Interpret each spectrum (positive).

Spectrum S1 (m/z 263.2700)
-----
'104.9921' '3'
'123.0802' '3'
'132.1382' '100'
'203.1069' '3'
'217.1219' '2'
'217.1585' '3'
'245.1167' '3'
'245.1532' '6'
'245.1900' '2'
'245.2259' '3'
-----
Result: Ion formula probably C14H35N2O2+. Elutes at 11.2 min.
Peak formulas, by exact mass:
  132.1382 = C7H18NO+

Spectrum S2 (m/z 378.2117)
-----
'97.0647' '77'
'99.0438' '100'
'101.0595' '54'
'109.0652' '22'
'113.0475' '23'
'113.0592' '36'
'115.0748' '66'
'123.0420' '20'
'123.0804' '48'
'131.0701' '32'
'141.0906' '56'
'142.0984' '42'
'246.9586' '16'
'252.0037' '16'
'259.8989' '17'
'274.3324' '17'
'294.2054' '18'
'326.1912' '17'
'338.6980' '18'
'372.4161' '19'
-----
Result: Ion formula probably C17H32NO8+. The call may need more than this one scan. Elutes at 11.5 min.
Peak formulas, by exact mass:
  97.0647 = C6H9O+
  99.0438 = C5H7O2+
  101.0595 = C5H9O2+
  109.0652 = C7H9O+
  113.0592 = C6H9O2+
  115.0748 = C6H11O2+
  123.0804 = C8H11O+
  131.0701 = C6H11O3+
  141.0906 = C8H13O2+

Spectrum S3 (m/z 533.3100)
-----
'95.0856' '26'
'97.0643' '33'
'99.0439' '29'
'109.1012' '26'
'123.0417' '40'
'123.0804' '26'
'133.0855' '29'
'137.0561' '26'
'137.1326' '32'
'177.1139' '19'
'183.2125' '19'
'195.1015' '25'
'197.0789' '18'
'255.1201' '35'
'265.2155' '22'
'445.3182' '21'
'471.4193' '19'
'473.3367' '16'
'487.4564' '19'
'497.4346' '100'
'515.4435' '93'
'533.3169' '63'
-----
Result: Ion formula probably C28H46NaO8+. A better scan would help confirm this. Elutes at 11.4 min.

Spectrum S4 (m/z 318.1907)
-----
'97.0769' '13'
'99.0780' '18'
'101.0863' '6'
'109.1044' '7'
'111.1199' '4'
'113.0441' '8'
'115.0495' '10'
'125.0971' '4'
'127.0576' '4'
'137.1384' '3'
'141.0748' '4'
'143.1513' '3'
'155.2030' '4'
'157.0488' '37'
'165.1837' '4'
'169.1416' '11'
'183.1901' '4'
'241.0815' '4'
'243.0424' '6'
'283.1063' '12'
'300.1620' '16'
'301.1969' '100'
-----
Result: The ion is C15H28NO6+. A better scan would help confirm this. Some main peaks are unassigned, so the spectrum may be mixed. Elutes at 11.7 min.

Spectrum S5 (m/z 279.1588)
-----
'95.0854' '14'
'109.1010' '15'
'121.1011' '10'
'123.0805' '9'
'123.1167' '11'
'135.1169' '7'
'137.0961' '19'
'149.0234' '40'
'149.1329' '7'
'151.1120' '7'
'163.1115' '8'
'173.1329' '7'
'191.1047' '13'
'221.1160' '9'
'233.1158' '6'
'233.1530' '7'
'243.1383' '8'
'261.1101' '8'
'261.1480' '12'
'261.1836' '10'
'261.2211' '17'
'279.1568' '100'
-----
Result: Likely formula C16H22O4 ([M+H]+, ion C16H23O4+). Elutes at 11.8 min.
Peak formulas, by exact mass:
  95.0854 = C7H11+
  109.1010 = C8H13+
  121.1011 = C9H13+
  123.0805 = C8H11O+
  123.1167 = C9H15+
  135.1169 = C10H15+
  137.0961 = C9H13O+
  149.0234 = C8H5O3+
  149.1329 = C11H17+
  151.1120 = C10H15O+
  163.1115 = C11H15O+
  173.1329 = C13H17+
  233.1530 = C15H21O2+
  243.1383 = C16H19O2+
  261.1480 = C16H21O3+
  279.1568 = C16H23O4+ (precursor)
Candidates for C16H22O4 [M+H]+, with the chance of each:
  12% Dibutyl phthalate, CCCCOC(=O)c1ccccc1C(=O)OCCCC
  4% Octyl hydrogen phthalate, CCCCCCCCOC(=O)c1ccccc1C(=O)O
  84% other

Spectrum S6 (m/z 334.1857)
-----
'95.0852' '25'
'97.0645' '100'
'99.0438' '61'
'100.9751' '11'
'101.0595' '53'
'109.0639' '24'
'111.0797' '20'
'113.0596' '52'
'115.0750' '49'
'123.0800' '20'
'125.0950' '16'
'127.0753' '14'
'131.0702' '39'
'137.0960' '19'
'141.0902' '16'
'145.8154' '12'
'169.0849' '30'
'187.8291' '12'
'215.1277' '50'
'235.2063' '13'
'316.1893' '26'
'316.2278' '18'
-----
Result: Small ions: 137.0960 C9H13O+, 131.0702 C6H11O3+, 127.0753 C7H11O2+, 123.0800 C8H11O+, 115.0750 C6H11O2+, 113.0596 C6H9O2+, 101.0595 C5H9O2+, 99.0438 C5H7O2+, 97.0645 C6H9O+, 95.0852 C7H11+. Ranked ion formulas (unconfirmed): C15H28NO7+ 0.42. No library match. Elutes at 11.7 min.

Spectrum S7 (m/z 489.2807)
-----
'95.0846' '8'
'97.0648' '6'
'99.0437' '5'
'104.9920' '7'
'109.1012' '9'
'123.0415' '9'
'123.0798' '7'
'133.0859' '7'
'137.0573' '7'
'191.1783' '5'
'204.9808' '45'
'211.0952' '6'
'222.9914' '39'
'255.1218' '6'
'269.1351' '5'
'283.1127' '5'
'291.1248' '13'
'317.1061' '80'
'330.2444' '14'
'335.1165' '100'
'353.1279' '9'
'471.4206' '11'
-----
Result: Small ions: 133.0859 C6H13O3+, 109.1012 C8H13+, 97.0648 C6H9O+. No formula scored well. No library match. Elutes at 11.6 min.

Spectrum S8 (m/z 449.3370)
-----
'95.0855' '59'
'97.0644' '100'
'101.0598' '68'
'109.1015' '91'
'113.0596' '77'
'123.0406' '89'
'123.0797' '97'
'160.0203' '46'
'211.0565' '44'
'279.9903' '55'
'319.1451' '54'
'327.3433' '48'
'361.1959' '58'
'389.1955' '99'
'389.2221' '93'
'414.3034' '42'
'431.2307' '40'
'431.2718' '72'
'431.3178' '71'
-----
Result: Ion formula probably C26H45N2O4+. Elutes at 11.6 min.

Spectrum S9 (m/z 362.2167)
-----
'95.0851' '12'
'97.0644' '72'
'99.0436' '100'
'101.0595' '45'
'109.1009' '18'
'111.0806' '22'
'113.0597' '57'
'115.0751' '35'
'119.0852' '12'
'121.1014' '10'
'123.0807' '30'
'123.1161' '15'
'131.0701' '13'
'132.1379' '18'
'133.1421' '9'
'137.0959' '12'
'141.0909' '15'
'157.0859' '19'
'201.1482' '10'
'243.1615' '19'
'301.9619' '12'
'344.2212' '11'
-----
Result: Likely formula C17H28O7 ([M+NH4]+, ion C17H32NO7+). Elutes at 11.5 min.
Peak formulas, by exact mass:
  95.0851 = C7H11+
  97.0644 = C6H9O+
  99.0436 = C5H7O2+
  101.0595 = C5H9O2+
  109.1009 = C8H13+
  111.0806 = C7H11O+
  113.0597 = C6H9O2+
  115.0751 = C6H11O2+
  119.0852 = C9H11+
  121.1014 = C9H13+
  123.0807 = C8H11O+
  123.1161 = C9H15+
  131.0701 = C6H11O3+
  137.0959 = C9H13O+
  141.0909 = C8H13O2+
  157.0859 = C8H13O3+
  201.1482 = C11H21O3+
  243.1615 = C16H21NO+•

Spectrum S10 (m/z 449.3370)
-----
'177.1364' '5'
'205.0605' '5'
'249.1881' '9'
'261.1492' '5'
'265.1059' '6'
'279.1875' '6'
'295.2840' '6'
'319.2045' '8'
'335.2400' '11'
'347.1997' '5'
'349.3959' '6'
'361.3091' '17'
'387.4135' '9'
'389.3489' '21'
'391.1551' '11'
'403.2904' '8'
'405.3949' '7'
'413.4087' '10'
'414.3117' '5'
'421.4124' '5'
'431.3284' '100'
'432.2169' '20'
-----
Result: Ion formula probably C26H45N2O4+. Elutes at 11.6 min.

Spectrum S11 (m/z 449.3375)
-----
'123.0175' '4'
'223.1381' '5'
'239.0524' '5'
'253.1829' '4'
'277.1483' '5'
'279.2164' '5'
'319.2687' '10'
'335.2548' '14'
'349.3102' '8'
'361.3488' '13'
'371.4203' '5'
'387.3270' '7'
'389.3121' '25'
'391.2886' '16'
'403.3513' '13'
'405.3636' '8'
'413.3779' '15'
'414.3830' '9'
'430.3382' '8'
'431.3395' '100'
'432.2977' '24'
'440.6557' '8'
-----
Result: Ion formula probably C26H45N2O4+. A better scan would help confirm this. Elutes at 11.4 min.

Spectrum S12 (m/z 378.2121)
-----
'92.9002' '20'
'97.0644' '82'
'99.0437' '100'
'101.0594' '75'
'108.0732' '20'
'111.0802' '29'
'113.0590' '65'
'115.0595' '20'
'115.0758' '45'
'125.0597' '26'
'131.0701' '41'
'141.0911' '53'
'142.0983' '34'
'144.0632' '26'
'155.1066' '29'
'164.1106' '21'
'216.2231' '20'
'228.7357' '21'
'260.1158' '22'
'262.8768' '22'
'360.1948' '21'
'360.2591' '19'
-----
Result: Ion formula probably C17H32NO8+. The call may need more than this one scan. Elutes at 11.2 min.
Peak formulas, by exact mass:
  97.0644 = C6H9O+
  99.0437 = C5H7O2+
  101.0594 = C5H9O2+
  111.0802 = C7H11O+
  113.0590 = C6H9O2+
  115.0758 = C6H11O2+
  125.0597 = C7H9O2+
  131.0701 = C6H11O3+
  141.0911 = C8H13O2+
  155.1066 = C9H15O2+

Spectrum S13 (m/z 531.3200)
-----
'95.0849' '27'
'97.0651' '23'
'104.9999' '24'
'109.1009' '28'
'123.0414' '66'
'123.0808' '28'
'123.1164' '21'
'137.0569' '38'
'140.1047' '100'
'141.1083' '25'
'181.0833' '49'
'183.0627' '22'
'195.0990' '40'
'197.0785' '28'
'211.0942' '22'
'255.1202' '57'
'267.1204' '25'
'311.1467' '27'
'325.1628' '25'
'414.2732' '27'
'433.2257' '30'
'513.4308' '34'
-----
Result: Small ions: 123.1164 C9H15+, 123.0808 C8H11O+, 109.1009 C8H13+, 97.0651 C6H9O+, 95.0849 C7H11+. No formula scored well. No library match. Elutes at 11.6 min.

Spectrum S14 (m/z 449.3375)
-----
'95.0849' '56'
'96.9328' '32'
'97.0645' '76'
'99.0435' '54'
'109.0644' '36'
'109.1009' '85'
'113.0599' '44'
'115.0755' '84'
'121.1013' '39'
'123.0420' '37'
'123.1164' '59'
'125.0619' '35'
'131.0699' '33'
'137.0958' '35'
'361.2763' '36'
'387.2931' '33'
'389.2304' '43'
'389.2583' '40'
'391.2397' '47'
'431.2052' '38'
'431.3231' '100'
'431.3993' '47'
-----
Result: Ion formula probably C26H45N2O4+. A better scan would help confirm this. Elutes at 11.4 min.

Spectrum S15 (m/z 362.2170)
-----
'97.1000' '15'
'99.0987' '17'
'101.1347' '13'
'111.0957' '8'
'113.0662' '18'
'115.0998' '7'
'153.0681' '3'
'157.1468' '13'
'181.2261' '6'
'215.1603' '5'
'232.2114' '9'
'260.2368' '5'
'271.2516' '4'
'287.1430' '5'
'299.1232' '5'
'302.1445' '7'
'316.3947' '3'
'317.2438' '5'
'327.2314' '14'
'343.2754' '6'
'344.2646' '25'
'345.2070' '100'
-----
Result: Ion formula probably C17H32NO7+. A better scan would help confirm this. Elutes at 11.3 min.

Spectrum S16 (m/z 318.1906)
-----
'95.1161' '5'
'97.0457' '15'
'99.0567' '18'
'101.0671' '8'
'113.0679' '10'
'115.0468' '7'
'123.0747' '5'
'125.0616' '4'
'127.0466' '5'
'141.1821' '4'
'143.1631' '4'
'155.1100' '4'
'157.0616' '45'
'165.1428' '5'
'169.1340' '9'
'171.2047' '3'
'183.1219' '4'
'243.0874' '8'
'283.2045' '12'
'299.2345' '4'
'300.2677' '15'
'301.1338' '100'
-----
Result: The ion is C15H28NO6+. A better scan would help confirm this. Some main peaks are unassigned, so the spectrum may be mixed. Elutes at 11.2 min.

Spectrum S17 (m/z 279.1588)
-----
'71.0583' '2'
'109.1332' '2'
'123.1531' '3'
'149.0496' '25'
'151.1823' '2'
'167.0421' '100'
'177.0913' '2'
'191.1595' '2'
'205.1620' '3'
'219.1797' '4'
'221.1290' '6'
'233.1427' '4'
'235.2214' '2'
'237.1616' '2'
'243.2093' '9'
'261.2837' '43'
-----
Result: The ion is C16H23O4+. A better scan would help confirm this. Some main peaks are unassigned, so the spectrum may be mixed. Elutes at 11.8 min.

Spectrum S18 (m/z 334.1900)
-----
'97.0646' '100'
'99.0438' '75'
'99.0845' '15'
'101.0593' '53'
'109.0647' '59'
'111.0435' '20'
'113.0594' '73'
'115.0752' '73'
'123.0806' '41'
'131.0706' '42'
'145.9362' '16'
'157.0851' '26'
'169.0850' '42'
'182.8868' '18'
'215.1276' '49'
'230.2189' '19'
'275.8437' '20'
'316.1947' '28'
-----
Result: Small ions: 131.0706 C6H11O3+, 123.0806 C8H11O+, 115.0752 C6H11O2+, 113.0594 C6H9O2+, 109.0647 C7H9O+, 101.0593 C5H9O2+, 99.0438 C5H7O2+, 97.0646 C6H9O+. No formula scored well. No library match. Elutes at 11.8 min.

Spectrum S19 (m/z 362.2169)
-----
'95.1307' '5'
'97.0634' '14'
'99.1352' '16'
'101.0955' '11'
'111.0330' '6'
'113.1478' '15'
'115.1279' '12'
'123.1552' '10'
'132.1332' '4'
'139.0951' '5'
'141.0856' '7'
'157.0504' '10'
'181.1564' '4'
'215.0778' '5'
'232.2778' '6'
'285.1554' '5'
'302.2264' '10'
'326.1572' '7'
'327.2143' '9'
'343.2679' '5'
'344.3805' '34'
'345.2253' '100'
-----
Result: The ion is C17H32NO7+. A better scan would help confirm this. Elutes at 11.9 min.

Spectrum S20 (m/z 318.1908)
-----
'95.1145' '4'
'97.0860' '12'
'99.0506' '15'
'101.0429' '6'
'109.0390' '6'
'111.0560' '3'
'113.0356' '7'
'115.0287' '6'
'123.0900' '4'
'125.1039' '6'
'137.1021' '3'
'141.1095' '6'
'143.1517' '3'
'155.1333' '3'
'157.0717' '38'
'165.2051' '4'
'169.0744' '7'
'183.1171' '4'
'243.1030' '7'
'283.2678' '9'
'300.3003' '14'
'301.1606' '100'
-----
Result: Ion formula probably C15H28NO6+. A better scan would help confirm this. Elutes at 11.5 min.

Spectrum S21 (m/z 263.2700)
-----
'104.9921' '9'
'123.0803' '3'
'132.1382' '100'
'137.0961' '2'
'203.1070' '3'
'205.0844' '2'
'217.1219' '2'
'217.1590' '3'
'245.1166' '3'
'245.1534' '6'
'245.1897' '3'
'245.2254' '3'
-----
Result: Ion formula probably C14H35N2O2+. Elutes at 11.4 min.
Peak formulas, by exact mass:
  132.1382 = C7H18NO+

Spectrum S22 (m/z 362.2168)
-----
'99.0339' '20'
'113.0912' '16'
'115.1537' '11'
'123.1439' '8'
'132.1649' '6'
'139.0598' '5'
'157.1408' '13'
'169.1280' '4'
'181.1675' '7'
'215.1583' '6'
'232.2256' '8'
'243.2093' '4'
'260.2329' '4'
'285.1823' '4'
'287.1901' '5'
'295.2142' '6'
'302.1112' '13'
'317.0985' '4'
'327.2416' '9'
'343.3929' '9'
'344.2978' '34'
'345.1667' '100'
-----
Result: The ion is C17H32NO7+. A better scan would help confirm this. Elutes at 11.7 min.

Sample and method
Mass spectrometer: LTQ Velos ETD
Run type: pooled QC
Method: LC-MS/MS lipidomics positive mode
Data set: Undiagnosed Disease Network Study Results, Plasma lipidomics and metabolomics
